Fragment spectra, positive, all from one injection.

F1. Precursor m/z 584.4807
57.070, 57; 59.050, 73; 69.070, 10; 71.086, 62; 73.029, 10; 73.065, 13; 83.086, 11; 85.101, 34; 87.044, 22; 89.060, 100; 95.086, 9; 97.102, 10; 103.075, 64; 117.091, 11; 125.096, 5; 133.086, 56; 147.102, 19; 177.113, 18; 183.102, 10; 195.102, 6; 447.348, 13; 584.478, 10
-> Low-mass fragments fit 147.102 C7H15O3+, 133.086 C6H13O3+, 125.096 C8H13O+, 117.091 C6H13O2+, 103.075 C5H11O2+, 97.102 C7H13+, 95.086 C7H11+, 89.060 C4H9O2+, 87.044 C4H7O2+, 85.101 C6H13+, 83.086 C6H11+, 73.065 C4H9O+, 73.029 C3H5O2+, 71.086 C5H11+, 69.070 C5H9+, 59.050 C3H7O+, 57.070 C4H9+. RT 303 s.

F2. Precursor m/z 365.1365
57.070, 30 C4H9+; 59.050, 5 C3H7O+; 71.086, 33 C5H11+; 73.029, 5 C3H5O2+; 85.101, 21 C6H13+; 89.060, 100; 90.063, 6; 103.076, 8 C5H11O2+; 107.070, 6 C4H11O3+; 133.086, 24; 151.097, 56 C6H15O4+; 152.100, 4; 165.112, 5; 347.317, 8; 365.138, 19 C20H22NaO5+ precursor
-> Ion formula probably C20H22NaO5+. Confidence 0.66. RT 303 s.

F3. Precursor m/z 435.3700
57.070, 35 C4H9+; 71.086, 32 C5H11+; 83.086, 4 C6H11+; 85.101, 23 C6H13+; 87.044, 39 C4H7O2+; 89.060, 100; 90.063, 4; 97.101, 4 C7H13+; 133.086, 41; 151.097, 9 C6H15O4+; 177.112, 6; 195.123, 6 C8H19O5+; 239.149, 6 C10H23O6+; 333.300, 5 C19H41O4+
-> Tentatively CCCCCCCCCCCCCCOCCOCCOCCOCCOCCO or a related isomer (C24H50O6, [M+H]+). Class: Organooxygen compounds. Confidence 0.53. RT 303 s.
Possible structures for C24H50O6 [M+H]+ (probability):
- CCCCCCCCCCCCCCOCCOCCOCCOCCOCCO 0.53
- something else 0.47

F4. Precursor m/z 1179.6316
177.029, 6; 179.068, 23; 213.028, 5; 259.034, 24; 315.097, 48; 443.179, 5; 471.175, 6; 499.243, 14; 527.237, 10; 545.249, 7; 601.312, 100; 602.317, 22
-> Ion formula probably C56H102NaO20P2+. Another ion of the same compound would help confirm this. Some main peaks are unassigned, so the spectrum may be mixed. RT 304 s.

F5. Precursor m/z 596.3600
57.070, 10 C4H9+; 89.060, 7 C4H9O2+; 99.008, 8 C4H3O3+; 133.086, 4 C6H13O3+; 152.995, 17 C3H6O5P+; 162.979, 18 C4H4O5P+; 180.990, 100 C4H6O6P+; 181.994, 4; 199.001, 5 C4H8O7P+; 216.990, 5 C7H6O6P+; 219.006, 7 C7H8O6P+; 235.001, 26 C7H8O7P+; 237.052, 15 C8H14O6P+; 244.985, 10 C8H6O7P+; 262.995, 66 C8H8O8P+; 263.997, 5; 293.114, 7 C12H22O6P+; 319.058, 13 C12H16O8P+; 375.121, 9; 393.130, 6; 447.347, 5; 449.194, 13
-> C28H55NO10P+; most likely C28H51O10P as [M+NH4]+. No structure assigned. Confidence 0.79. RT 304 s.
Possible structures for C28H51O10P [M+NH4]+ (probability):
- CCCCOC(=O)CC(C(=O)OCCCC)P(=O)(OCCCC)C(CC(=O)OCCCC)C(=O)OCCCC (in silico) 0.16
- something else 0.84

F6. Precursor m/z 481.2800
57.070, 32 C4H9+; 69.070, 6 C5H9+; 71.086, 37 C5H11+; 81.070, 8 C6H9+; 83.086, 8 C6H11+; 85.101, 22 C6H13+; 87.044, 100 C4H7O2+; 88.048, 7; 89.060, 75 C4H9O2+; 95.049, 6 C6H7O+; 95.086, 6 C7H11+; 97.101, 8 C7H13+; 109.101, 6 C8H13+; 131.070, 9 C6H11O3+; 133.086, 41 C6H13O3+; 177.112, 12 C8H17O4+; 195.122, 9 C8H19O5+; 239.149, 7 C10H23O6+; 283.175, 12 C12H27O7+; 447.346, 7; 465.379, 7; 481.277, 20 C24H42NaO8+ precursor
-> C24H42NaO8+; most likely C24H42O8 as [M+Na]+. No structure assigned. Class: Carboxylic acids and derivatives. Another ion of the same compound would help confirm this. Confidence 0.82. RT 304 s.

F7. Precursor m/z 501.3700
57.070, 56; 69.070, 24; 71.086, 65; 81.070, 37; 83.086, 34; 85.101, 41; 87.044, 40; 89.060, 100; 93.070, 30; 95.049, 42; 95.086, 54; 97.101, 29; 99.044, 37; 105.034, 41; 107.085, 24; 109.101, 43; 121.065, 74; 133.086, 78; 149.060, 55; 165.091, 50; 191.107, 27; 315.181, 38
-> Low-mass fragments fit 133.086 C6H13O3+, 121.065 C8H9O+, 109.101 C8H13+, 107.085 C8H11+, 99.044 C5H7O2+, 97.101 C7H13+, 95.086 C7H11+, 95.049 C6H7O+, 93.070 C7H9+, 89.060 C4H9O2+, 87.044 C4H7O2+, 85.101 C6H13+, 83.086 C6H11+, 81.070 C6H9+, 71.086 C5H11+, 69.070 C5H9+, 57.070 C4H9+. RT 305 s.

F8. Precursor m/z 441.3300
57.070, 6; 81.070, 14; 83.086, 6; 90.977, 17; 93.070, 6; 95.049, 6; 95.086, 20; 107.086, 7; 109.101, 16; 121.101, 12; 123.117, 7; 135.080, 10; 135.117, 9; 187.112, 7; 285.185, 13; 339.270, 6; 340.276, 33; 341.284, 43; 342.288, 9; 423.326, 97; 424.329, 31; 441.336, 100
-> Low-mass fragments fit 135.117 C10H15+, 135.080 C9H11O+, 123.117 C9H15+, 121.101 C9H13+, 109.101 C8H13+, 107.086 C8H11+, 95.086 C7H11+, 95.049 C6H7O+, 93.070 C7H9+, 83.086 C6H11+, 81.070 C6H9+, 57.070 C4H9+. RT 305 s.

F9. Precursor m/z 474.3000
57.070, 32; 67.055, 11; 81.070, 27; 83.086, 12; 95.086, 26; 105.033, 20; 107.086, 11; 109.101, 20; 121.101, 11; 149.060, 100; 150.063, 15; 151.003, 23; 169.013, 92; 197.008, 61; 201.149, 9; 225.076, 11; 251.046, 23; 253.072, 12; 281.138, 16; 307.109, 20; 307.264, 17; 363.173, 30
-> Low-mass fragments fit 121.101 C9H13+, 109.101 C8H13+, 107.086 C8H11+, 95.086 C7H11+, 83.086 C6H11+, 81.070 C6H9+, 67.055 C5H7+, 57.070 C4H9+. RT 305 s.

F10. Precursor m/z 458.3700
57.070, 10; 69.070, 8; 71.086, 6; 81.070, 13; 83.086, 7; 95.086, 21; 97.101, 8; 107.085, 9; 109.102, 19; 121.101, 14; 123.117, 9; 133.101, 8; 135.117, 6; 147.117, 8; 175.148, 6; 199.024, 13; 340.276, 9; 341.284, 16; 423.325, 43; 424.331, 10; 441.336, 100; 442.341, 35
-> Low-mass fragments fit 147.117 C11H15+, 135.117 C10H15+, 133.101 C10H13+, 123.117 C9H15+, 121.101 C9H13+, 109.102 C8H13+, 107.085 C8H11+, 97.101 C7H13+, 95.086 C7H11+, 83.086 C6H11+, 81.070 C6H9+, 71.086 C5H11+, 69.070 C5H9+, 57.070 C4H9+. RT 305 s.

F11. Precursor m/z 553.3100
57.070, 45 C4H9+; 59.050, 11 C3H7O+; 69.070, 10 C5H9+; 71.086, 38 C5H11+; 73.029, 21 C3H5O2+; 73.065, 10 C4H9O+; 81.070, 10 C6H9+; 85.101, 25 C6H13+; 87.044, 14 C4H7O2+; 89.060, 100 C4H9O2+; 93.070, 9 C7H9+; 95.086, 11 C7H11+; 99.044, 14 C5H7O2+; 117.091, 14 C6H13O2+; 133.086, 54 C6H13O3+; 151.075, 10 C9H11O2+; 163.076, 41 C10H11O2+; 175.024, 10 C6H7O6+; 177.113, 16 C8H17O4+; 211.133, 11 C12H19O3+; 327.200, 10; 447.347, 9
-> Ion formula probably C24H51NaO10P+. Another ion of the same compound would help confirm this. Confidence 0.50. RT 306 s.

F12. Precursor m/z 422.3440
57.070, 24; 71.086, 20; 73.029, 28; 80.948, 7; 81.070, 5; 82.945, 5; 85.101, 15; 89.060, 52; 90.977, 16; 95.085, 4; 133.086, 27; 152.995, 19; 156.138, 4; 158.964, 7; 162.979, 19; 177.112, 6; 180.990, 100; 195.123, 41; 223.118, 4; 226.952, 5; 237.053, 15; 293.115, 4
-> Low-mass fragments fit 133.086 C6H13O3+, 89.060 C4H9O2+, 85.101 C6H13+, 81.070 C6H9+, 73.029 C3H5O2+, 71.086 C5H11+, 57.070 C4H9+. RT 306 s.

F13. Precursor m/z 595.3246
57.070, 28 C4H9+; 71.013, 7 C3H3O2+; 89.023, 42 C3H5O3+; 98.984, 8 H4O4P+; 99.008, 72 C4H3O3+; 117.019, 8 C4H5O4+; 145.086, 5 C7H13O3+; 152.995, 20 C3H6O5P+; 155.071, 10 C8H11O3+; 162.979, 20 C4H4O5P+; 173.081, 6 C8H13O4+; 180.990, 100 C4H6O6P+; 237.053, 10 C8H14O6P+; 253.047, 5 C8H14O7P+; 283.263, 10 C18H35O2+; 353.064, 4 C12H18O10P+; 409.126, 8 C16H26O10P+; 447.347, 6
-> Ion formula probably C28H52O11P+. Confidence 0.65. RT 307 s.

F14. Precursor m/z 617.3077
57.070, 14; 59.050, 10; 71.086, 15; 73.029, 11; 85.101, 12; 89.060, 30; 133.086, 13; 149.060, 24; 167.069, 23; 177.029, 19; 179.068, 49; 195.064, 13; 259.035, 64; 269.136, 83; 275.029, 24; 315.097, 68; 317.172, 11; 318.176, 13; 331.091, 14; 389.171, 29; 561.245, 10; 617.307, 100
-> Precursor loses C4H8 to 561.245. Low-mass fragments fit 89.060 C4H9O2+, 85.101 C6H13+, 73.029 C3H5O2+, 71.086 C5H11+, 59.050 C3H7O+, 57.070 C4H9+. RT 307 s.

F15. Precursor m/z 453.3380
57.070, 51 C4H9+; 59.050, 81 C3H7O+; 69.070, 19 C5H9+; 71.086, 55 C5H11+; 73.065, 7 C4H9O+; 81.070, 19 C6H9+; 83.086, 12 C6H11+; 85.101, 42 C6H13+; 89.060, 100; 95.085, 25 C7H11+; 97.065, 7 C6H9O+; 97.101, 13 C7H13+; 103.075, 94 C5H11O2+; 109.101, 16 C8H13+; 121.102, 12 C9H13+; 133.086, 51; 147.102, 25 C7H15O3+; 221.117, 11 C13H17O3+; 253.166, 22; 435.323, 32; 436.328, 14; 453.337, 79 C30H45O3+ precursor
-> Ion formula probably C30H45O3+. This scan alone may not settle the call. Confidence 0.84. RT 307 s.

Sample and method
Sample origin: Homo sapiens
Acquired on: Q Exactive
Study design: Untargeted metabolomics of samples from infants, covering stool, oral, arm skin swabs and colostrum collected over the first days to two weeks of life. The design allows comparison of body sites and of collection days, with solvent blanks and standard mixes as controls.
Time: day 8
Material: colostrum
Extract: ethanol-water (9:1)
Method: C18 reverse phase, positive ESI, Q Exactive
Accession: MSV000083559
